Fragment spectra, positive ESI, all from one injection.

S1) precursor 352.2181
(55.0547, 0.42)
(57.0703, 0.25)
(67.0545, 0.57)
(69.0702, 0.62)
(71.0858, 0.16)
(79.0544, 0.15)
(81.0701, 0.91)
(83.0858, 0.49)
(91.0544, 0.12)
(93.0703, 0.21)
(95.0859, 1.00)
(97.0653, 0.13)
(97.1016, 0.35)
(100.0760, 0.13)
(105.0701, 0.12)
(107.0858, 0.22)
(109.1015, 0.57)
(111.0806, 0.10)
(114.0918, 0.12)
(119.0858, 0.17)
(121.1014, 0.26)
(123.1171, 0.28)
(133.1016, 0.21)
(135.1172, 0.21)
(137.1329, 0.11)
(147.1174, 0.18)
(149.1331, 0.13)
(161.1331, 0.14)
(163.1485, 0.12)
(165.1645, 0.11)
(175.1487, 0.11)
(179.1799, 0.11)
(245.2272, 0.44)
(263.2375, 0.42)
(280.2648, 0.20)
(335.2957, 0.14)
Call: By mass alone: 109.1015 C8H13+, 95.0859 C7H11+, 81.0701 C6H9+, 69.0702 C5H9+, 67.0545 C5H7+. Formula: undetermined. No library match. Elutes at 466 s.

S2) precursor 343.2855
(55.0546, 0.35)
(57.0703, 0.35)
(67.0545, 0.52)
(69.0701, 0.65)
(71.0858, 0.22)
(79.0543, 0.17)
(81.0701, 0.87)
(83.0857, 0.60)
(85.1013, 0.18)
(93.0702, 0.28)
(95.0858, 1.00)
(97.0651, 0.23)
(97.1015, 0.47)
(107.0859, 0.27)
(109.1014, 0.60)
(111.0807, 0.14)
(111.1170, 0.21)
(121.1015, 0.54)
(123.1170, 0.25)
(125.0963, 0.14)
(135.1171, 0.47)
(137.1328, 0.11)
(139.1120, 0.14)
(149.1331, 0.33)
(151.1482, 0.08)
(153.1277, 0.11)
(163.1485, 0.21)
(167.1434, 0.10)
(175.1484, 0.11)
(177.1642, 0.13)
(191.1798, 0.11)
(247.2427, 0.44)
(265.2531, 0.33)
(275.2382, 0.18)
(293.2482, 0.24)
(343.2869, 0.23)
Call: Tentatively Eicosanedioic acid, O=C(O)CCCCCCCCCCCCCCCCCCC(=O)O or a related isomer (C20H38O4, [M+H]+). Estimated probability 0.51. Elutes at 474 s.
Possible structures for C20H38O4 [M+H]+ (probability): Eicosanedioic acid, O=C(O)CCCCCCCCCCCCCCCCCCC(=O)O (42%); other (58%)

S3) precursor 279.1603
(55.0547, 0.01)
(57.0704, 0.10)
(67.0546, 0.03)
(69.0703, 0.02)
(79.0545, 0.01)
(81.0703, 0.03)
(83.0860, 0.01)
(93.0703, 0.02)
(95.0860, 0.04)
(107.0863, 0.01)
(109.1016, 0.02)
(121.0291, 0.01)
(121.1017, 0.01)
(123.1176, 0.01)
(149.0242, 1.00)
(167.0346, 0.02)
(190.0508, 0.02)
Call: Fragments: 149.0242 C8H5O3+, 57.0704 C4H9+. C16H23O4+; most likely C16H22O4 as [M+H]+. No structure assigned. Class: Benzene and substituted derivatives. Estimated probability 0.99. Elutes at 458 s.
Possible structures for C16H22O4 [M+H]+ (probability): Dibutyl phthalate, CCCCOC(=O)c1ccccc1C(=O)OCCCC (30%); Diisobutyl phthalate, CC(C)COC(=O)c1ccccc1C(=O)OCC(C)C (8%); other (62%)

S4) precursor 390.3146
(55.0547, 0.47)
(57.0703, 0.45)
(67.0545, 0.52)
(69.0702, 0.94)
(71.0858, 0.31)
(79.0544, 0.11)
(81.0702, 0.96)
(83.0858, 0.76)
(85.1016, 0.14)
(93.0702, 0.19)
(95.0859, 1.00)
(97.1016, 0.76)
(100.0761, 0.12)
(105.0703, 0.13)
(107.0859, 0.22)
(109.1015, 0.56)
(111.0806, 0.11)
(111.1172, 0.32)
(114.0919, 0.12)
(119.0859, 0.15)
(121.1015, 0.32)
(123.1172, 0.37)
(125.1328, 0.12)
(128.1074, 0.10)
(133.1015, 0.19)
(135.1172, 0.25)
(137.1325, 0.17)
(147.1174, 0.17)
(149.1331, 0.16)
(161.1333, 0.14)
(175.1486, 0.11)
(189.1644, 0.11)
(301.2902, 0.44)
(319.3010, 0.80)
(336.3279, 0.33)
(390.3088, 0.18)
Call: By mass alone: 97.1016 C7H13+, 95.0859 C7H11+, 83.0858 C6H11+, 81.0702 C6H9+, 69.0702 C5H9+. Ranked ion formulas (unconfirmed): C28H40N+ (89% of fragment height). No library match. Elutes at 463 s.

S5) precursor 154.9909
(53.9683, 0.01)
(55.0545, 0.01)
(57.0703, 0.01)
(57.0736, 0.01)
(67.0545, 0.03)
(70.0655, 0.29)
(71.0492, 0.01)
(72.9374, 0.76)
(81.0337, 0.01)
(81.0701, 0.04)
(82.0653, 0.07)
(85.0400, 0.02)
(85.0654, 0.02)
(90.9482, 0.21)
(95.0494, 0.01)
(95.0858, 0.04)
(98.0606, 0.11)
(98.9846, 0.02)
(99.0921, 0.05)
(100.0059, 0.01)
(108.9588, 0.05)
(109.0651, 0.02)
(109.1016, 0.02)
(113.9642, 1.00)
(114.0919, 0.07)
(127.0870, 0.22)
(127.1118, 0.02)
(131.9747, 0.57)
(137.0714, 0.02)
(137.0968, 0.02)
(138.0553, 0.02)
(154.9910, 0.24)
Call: Probably not a sample metabolite as such: iron adduct ion, FeC4H7N2O+. Estimated probability 0.95. Elutes at 459 s.

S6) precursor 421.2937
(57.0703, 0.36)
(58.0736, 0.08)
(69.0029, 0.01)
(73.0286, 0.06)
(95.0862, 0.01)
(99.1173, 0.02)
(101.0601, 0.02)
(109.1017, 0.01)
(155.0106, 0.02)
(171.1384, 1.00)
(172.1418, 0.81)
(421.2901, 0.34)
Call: Tentative composition C23H42NaO5+. Another ion of the same compound would help confirm this. Estimated probability 0.56. Elutes at 467 s.

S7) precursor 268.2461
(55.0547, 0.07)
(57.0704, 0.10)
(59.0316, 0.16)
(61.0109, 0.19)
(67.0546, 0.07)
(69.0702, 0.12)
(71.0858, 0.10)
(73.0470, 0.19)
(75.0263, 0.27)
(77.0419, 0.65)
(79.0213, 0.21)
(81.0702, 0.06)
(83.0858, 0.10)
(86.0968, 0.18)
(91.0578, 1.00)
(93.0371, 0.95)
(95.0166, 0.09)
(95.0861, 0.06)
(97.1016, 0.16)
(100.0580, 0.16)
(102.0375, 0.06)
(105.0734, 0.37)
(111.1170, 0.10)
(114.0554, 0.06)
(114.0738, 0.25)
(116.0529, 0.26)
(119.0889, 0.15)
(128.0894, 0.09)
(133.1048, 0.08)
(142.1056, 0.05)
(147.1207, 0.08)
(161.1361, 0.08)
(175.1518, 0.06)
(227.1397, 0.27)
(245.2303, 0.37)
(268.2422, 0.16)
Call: By mass alone: 67.0546 C5H7+, 57.0704 C4H9+, 55.0547 C4H7+. Formula: undetermined. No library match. Elutes at 474 s.

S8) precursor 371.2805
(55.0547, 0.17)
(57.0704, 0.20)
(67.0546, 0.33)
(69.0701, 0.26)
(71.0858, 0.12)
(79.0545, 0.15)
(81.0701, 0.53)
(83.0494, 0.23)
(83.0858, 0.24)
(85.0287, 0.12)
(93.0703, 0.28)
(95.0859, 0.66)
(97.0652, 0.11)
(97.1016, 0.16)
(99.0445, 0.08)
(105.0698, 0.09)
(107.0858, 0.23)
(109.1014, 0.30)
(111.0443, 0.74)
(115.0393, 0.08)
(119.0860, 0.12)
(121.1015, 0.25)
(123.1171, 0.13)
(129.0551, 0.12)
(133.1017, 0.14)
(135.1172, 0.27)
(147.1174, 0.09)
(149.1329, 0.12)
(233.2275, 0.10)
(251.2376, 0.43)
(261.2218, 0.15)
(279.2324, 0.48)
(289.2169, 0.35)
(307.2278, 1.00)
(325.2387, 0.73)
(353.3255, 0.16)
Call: Precursor loses C2H6O to 325.2387. Fragments: 325.2387 C19H33O4+, 307.2278 C19H31O3+, 111.0443 C6H7O2+. C21H39O5+; most likely C21H38O5 as [M+H]+. No structure assigned. Estimated probability 0.80. Elutes at 450 s.

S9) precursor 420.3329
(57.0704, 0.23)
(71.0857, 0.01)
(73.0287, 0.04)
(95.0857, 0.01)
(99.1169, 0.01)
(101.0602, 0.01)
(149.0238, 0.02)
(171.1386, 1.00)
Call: Peaks explained: 171.1386 C10H19O2+, 57.0704 C4H9+. Likely Triethylene glycol bis(2-ethylhexanoate), CCCCC(CC)C(=O)OCCOCCOCCOC(=O)C(CC)CCCC (C22H42O6, [M+NH4]+). Estimated probability 0.77. Elutes at 471 s.
Possible structures for C22H42O6 [M+NH4]+ (probability): Triethylene glycol bis(2-ethylhexanoate), CCCCC(CC)C(=O)OCCOCCOCCOC(=O)C(CC)CCCC (77%); other (23%)

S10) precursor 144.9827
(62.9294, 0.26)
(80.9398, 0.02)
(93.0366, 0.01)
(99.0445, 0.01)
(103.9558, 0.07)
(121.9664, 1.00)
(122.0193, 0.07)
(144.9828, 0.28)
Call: Likely inorganic or metal-containing ion. Estimated probability 0.80. Elutes at 461 s.

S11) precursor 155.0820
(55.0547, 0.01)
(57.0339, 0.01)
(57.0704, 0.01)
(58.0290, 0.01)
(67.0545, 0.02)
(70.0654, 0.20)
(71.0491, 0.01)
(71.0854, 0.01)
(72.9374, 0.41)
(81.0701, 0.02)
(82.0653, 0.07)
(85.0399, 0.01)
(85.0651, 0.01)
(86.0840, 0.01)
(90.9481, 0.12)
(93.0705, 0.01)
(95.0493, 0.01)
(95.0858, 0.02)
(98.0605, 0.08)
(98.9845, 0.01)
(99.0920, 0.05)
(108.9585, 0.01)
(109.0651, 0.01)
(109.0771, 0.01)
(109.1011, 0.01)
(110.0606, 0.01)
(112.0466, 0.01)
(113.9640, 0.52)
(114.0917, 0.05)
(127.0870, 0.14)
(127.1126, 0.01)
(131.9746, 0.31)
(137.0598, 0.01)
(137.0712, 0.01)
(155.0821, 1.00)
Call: Precursor loses CO to 127.0870. Fragment formulas: 127.0870 C6H11N2O+, 70.0654 C4H8N+. The ion is C7H11N2O2+. Elutes at 472 s.

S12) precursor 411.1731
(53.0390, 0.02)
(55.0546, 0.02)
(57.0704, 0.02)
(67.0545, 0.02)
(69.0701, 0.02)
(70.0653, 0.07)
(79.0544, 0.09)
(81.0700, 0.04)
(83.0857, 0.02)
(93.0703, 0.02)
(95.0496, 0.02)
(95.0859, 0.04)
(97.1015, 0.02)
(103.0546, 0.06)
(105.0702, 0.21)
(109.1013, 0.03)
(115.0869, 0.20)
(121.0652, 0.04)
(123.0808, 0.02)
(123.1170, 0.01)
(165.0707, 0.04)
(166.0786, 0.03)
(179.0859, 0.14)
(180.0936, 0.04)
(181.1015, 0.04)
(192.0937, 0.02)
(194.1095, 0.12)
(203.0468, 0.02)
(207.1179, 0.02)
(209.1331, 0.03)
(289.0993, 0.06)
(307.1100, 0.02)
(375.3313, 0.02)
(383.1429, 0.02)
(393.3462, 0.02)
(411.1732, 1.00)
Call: By mass alone: 115.0869 C5H11N2O+, 105.0702 C8H9+, 103.0546 C8H7+, 79.0544 C6H7+, 70.0653 C4H8N+. Ranked ion formulas (unconfirmed): C23H27N2O3S+ (100% of fragment height). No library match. Elutes at 470 s.

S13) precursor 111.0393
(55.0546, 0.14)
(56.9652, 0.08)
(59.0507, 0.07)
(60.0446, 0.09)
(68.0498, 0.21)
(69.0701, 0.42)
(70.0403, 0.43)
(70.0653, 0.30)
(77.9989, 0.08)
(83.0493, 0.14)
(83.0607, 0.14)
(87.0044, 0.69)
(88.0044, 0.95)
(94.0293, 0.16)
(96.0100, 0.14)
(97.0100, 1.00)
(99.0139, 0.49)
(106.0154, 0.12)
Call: By mass alone: 60.0446 C2H6NO+. Formula: undetermined. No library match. Elutes at 471 s.

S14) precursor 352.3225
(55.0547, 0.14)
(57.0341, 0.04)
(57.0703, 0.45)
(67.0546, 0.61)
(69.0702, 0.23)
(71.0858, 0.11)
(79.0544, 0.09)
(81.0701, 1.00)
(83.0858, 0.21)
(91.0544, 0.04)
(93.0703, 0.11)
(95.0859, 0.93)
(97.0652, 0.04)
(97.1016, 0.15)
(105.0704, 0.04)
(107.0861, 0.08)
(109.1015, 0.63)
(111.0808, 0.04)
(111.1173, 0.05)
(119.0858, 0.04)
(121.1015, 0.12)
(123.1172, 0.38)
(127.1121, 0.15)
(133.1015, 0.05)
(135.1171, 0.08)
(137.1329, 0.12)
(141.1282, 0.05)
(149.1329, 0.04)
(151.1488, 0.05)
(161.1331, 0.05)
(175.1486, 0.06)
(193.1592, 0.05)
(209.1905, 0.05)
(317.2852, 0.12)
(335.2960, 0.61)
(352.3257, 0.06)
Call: Precursor loses NH3 to 335.2960, H2O + NH3 to 317.2852. A weak lead: FA 22:3, C22H38O2, [M+NH4]+. Estimated probability 0.51. Elutes at 446 s.

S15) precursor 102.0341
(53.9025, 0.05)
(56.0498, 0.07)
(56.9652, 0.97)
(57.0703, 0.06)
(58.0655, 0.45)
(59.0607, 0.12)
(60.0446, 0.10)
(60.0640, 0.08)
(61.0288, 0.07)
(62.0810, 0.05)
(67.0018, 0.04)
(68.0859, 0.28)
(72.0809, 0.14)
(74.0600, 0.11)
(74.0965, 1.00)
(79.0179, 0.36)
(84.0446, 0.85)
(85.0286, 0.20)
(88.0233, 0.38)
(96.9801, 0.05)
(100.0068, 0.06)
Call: Formula: undetermined. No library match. Elutes at 452 s.

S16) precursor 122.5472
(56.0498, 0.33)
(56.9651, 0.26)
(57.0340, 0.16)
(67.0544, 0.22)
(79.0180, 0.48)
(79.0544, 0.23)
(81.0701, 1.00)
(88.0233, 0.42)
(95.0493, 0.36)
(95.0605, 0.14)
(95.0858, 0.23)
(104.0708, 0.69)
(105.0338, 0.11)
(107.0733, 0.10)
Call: Formula: undetermined. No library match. Elutes at 469 s.

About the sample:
Source given for the study: community of bacterial strains
Instrument: Q Exactive Plus
Sample: setting: sponge inner cup; method: Q Exactive Plus, C18, positive mode; material: bacterial culture ethyl acetate extract; extract: ethyl acetate; medium: marine broth
Project: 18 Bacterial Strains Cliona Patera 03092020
Keywords: bacteria, marine, cliona patera
Repository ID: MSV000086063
